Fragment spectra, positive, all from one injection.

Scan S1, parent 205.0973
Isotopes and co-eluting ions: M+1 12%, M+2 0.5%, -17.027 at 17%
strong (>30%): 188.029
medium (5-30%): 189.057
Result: Tentative composition C11H13N2O2+. This scan alone may not settle the call. Much of the strong signal is not assigned to this ion. Elutes at 1038 s. Collision energy 35.

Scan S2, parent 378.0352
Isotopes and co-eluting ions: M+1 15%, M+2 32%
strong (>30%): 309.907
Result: Likely inorganic or metal-containing ion. This scan alone may not settle the call. (p = 0.78). Elutes at 1032 s. Collision energy 35.

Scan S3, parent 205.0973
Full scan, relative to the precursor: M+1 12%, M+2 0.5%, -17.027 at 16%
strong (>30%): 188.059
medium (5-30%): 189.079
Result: Composition C11H13N2O2+; not identified further. This scan alone may not settle the call. Elutes at 1036 s. Collision energy 35.

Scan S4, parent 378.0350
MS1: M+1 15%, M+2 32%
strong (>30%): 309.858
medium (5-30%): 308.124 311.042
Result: Likely inorganic or metal-containing ion. This scan alone may not settle the call. (p = 0.78). Elutes at 1001 s. Collision energy 35.

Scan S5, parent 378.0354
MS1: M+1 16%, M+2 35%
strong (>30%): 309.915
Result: Likely inorganic or metal-containing ion. This scan alone may not settle the call. (p = 0.78). Elutes at 1038 s. Collision energy 35.

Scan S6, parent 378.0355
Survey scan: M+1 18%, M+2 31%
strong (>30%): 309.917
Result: Likely inorganic or metal-containing ion. This scan alone may not settle the call. (p = 0.78). Elutes at 1037 s. Collision energy 35.

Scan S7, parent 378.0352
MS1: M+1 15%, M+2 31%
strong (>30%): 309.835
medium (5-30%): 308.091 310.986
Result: Likely inorganic or metal-containing ion. This scan alone may not settle the call. (p = 0.78). Elutes at 934 s. Collision energy 35.

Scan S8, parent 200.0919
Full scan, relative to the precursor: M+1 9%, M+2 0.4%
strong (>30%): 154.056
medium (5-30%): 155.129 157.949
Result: Tentative composition C9H14NO4+. This scan alone may not settle the call. Much of the strong signal is not assigned to this ion. Elutes at 1028 s. Collision energy 35.

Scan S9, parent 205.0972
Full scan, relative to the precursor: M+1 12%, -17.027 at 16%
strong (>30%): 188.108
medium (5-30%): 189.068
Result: Composition C11H13N2O2+; not identified further. This scan alone may not settle the call. Much of the strong signal is not assigned to this ion. Elutes at 1033 s. Collision energy 35.

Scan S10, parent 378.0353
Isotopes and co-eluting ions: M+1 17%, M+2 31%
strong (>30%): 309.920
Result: Likely inorganic or metal-containing ion. This scan alone may not settle the call. (p = 0.78). Elutes at 1035 s. Collision energy 35.

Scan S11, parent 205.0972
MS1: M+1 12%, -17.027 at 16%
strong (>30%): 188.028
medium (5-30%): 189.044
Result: Tentative composition C11H13N2O2+. This ion alone may not settle the call. Much of the strong signal is not assigned to this ion. Elutes at 1031 s. Collision energy 35.

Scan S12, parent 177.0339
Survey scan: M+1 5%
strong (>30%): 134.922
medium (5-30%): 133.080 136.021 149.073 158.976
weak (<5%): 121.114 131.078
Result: Likely inorganic or metal-containing ion. This scan alone may not settle the call. (p = 0.78). Elutes at 942 s. Collision energy 35.

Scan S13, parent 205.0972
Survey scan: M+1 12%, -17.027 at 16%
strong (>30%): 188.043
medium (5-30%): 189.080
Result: Tentative composition C11H13N2O2+. This ion alone may not settle the call. Much of the strong signal is not assigned to this ion. Elutes at 1034 s. Collision energy 35.

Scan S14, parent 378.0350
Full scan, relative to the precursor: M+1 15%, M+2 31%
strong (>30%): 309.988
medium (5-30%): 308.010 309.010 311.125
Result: Likely inorganic or metal-containing ion. This scan alone may not settle the call. (p = 0.78). Elutes at 941 s. Collision energy 35.

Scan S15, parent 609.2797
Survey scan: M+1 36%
strong (>30%): 397.227 [C27H29N2O+] 398.208 448.234 [C24H34NO7+ (loss of C9H7NO2)] 449.164 578.314
medium (5-30%): 195.061 [C5H11N2O6+] 236.180 365.179 [C16H29O9+] 366.205 [C23H28NO3+] 368.285 369.177 436.165 437.253 577.419
Result: Tentative composition C33H41N2O9+. (p = 0.52). Elutes at 991 s. Collision energy 35.
Structure candidates for C33H40N2O9 [M+H]+, most likely first: 0.24 Reserpine, COC(=O)C1C2CC3c4[nH]c5cc(OC)ccc5c4CCN3CC2CC(OC(=O)c2cc(OC)c(OC)c(OC)c2)C1OC; 0.08 Methoserpidine, COC(=O)C1C2CC3c4[nH]c5ccc(OC)cc5c4CCN3CC2CC(OC(=O)c2cc(OC)c(OC)c(OC)c2)C1OC; 0.68 not listed

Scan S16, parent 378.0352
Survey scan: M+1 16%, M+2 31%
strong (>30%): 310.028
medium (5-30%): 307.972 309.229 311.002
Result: Likely inorganic or metal-containing ion. This scan alone may not settle the call. (p = 0.78). Elutes at 979 s. Collision energy 35.

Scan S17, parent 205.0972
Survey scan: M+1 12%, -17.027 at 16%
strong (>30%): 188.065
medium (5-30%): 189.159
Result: Composition C11H13N2O2+; not identified further. This scan alone may not settle the call. Much of the strong signal is not assigned to this ion. Elutes at 1032 s. Collision energy 35.

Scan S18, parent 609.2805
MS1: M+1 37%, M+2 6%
strong (>30%): 397.247 398.216 [C20H32NO7+] 448.224 449.200 578.376
medium (5-30%): 195.045 [C13H7O2+] 236.119 365.275 366.223 [C27H28N+] 368.220 [C23H30NO3+] 369.206 [C23H29O4+] 436.150 437.257 577.510
Result: Tentatively Reserpine, COC(=O)C1C2CC3c4[nH]c5cc(OC)ccc5c4CCN3CC2CC(OC(=O)c2cc(OC)c(OC)c(OC)c2)C1OC (C33H40N2O9, [M+H]+). This scan alone may not settle the call. (p = 0.58). Elutes at 1021 s. Collision energy 35.
Structure candidates for C33H40N2O9 [M+H]+, most likely first: 0.58 Reserpine, COC(=O)C1C2CC3c4[nH]c5cc(OC)ccc5c4CCN3CC2CC(OC(=O)c2cc(OC)c(OC)c(OC)c2)C1OC; 0.14 Methoserpidine, COC(=O)C1C2CC3c4[nH]c5ccc(OC)cc5c4CCN3CC2CC(OC(=O)c2cc(OC)c(OC)c(OC)c2)C1OC; 0.28 not listed

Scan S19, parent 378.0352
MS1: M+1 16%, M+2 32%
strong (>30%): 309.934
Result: Likely inorganic or metal-containing ion. This scan alone may not settle the call. (p = 0.78). Elutes at 1033 s. Collision energy 35.

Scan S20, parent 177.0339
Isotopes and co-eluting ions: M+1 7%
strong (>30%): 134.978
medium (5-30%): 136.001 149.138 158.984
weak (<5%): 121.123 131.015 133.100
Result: Likely inorganic or metal-containing ion. This scan alone may not settle the call. (p = 0.78). Elutes at 1015 s. Collision energy 35.

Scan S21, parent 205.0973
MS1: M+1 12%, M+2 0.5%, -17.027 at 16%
strong (>30%): 188.071 [C11H10NO2+ (loss of NH3)]
medium (5-30%): 189.086
Result: Tentatively Tryptophan, NC(Cc1c[nH]c2ccccc12)C(=O)O (C11H12N2O2, [M+H]+). Class: Indoles and derivatives. This scan alone may not settle the call. (p = 0.70). Elutes at 1036 s. Collision energy 35.
Structure candidates for C11H12N2O2 [M+H]+, most likely first: 0.70 Tryptophan, NC(Cc1c[nH]c2ccccc12)C(=O)O; 0.04 2-(1H-indol-3-ylmethylamino)acetic acid, O=C(O)CNCc1c[nH]c2ccccc12; 0.26 not listed

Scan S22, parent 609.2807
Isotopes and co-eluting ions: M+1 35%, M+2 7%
strong (>30%): 397.229 398.216 [C20H32NO7+] 448.199 [C23H30NO8+ (loss of C10H11NO)] 449.191 [C22H29N2O8+ (loss of C11H12O)] 578.264
medium (5-30%): 195.064 [C10H11O4+] 236.096 365.286 [C26H37O+] 366.226 [C20H32NO5+] 368.207 [C19H30NO6+] 369.149 [C25H21O3+] 436.279 437.191 [C21H29N2O8+ (loss of C12H12O)] 577.245
Result: Tentatively Reserpine, COC(=O)C1C2CC3c4[nH]c5cc(OC)ccc5c4CCN3CC2CC(OC(=O)c2cc(OC)c(OC)c(OC)c2)C1OC (C33H40N2O9, [M+H]+). (p = 0.56). Elutes at 961 s. Collision energy 35.
Structure candidates for C33H40N2O9 [M+H]+, most likely first: 0.56 Reserpine, COC(=O)C1C2CC3c4[nH]c5cc(OC)ccc5c4CCN3CC2CC(OC(=O)c2cc(OC)c(OC)c(OC)c2)C1OC; 0.23 Methoserpidine, COC(=O)C1C2CC3c4[nH]c5ccc(OC)cc5c4CCN3CC2CC(OC(=O)c2cc(OC)c(OC)c(OC)c2)C1OC; 0.05 COC(=O)C1C2CC3C4N=c5cc(OC)ccc5=C4CCN3CC2CC(OC(=O)c2cc(OC)c(OC)c(OC)c2)C1OC; 0.16 not listed

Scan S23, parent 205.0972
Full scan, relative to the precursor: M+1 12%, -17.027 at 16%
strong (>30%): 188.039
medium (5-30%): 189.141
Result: Tentative composition C11H13N2O2+. This ion alone may not settle the call. Much of the strong signal is not assigned to this ion. Elutes at 1031 s. Collision energy 35.

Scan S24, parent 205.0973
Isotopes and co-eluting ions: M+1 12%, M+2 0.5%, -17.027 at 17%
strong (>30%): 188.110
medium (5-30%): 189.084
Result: Tentative composition C11H13N2O2+. This scan alone may not settle the call. Much of the strong signal is not assigned to this ion. Elutes at 1037 s. Collision energy 35.

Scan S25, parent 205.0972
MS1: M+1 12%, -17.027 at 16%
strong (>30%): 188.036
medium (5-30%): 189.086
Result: Tentative composition C11H13N2O2+. This ion alone may not settle the call. Much of the strong signal is not assigned to this ion. Elutes at 1035 s. Collision energy 35.

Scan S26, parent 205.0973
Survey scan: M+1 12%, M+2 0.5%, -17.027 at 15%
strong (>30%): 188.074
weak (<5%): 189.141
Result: Composition C11H13N2O2+; not identified further. This scan alone may not settle the call. Elutes at 1027 s. Collision energy 35.

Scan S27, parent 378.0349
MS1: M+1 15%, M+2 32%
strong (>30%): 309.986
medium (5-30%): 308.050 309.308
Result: Likely inorganic or metal-containing ion. This scan alone may not settle the call. (p = 0.78). Elutes at 1018 s. Collision energy 35.

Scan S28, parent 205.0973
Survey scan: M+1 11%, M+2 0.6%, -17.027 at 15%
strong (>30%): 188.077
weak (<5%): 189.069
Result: Tentative composition C11H13N2O2+. This scan alone may not settle the call. Much of the strong signal is not assigned to this ion. Elutes at 1029 s. Collision energy 35.

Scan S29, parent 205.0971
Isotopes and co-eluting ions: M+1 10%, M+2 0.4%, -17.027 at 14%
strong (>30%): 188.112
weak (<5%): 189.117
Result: Tentative composition C11H13N2O2+. This ion alone may not settle the call. Much of the strong signal is not assigned to this ion. Elutes at 1026 s. Collision energy 35.

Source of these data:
Listed for the study as a whole: Jatropha curcas, blank sample
Mass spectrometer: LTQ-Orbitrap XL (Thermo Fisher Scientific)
This injection: organism: Jatropha curcas; tissue: fruit; dev stage: stage 4; isolate: KDRI2022_SE15_JC0004
Dataset: Comparison of fruit metabolites among developmental stages of Jatropha curcas
